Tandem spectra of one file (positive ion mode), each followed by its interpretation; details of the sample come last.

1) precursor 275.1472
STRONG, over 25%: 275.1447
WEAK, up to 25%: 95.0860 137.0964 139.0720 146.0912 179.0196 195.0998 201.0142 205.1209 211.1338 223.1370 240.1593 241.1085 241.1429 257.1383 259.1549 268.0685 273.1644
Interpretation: Fragments with one fitting formula: 146.0912 C5H12N3O2+, 95.0860 C7H11+. tR 140 s.

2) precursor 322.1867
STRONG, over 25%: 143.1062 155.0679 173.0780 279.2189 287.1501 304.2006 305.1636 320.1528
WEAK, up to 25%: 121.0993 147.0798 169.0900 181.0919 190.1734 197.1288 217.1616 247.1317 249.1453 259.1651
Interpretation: Mass differences fit H2O + NH3 to 287.1501. tR 199 s.

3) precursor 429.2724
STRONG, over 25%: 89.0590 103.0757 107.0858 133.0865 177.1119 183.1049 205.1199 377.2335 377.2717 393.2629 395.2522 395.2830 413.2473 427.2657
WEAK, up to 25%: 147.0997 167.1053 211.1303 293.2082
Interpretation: Mass differences fit H2S to 395.2830. Fragments with one fitting formula: 133.0865 C6H13O3+, 107.0858 C8H11+, 89.0590 C4H9O2+. Possible markers: 133.0865 (polyethylene glycol unit), 89.0590 (polyethylene glycol unit). tR 247 s.

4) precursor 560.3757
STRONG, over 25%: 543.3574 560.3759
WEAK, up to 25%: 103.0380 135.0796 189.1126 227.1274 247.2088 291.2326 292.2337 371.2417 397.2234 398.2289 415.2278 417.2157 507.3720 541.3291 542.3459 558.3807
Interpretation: Fragments with one fitting formula: 103.0380 C4H7O3+. tR 400 s.

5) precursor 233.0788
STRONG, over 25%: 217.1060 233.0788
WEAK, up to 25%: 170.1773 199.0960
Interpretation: Tentative composition C13H13O4+. Possibly formed in the source. tR 513 s.

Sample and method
Species named by the depositors: Homo sapiens
Instrument: maXis
Preparation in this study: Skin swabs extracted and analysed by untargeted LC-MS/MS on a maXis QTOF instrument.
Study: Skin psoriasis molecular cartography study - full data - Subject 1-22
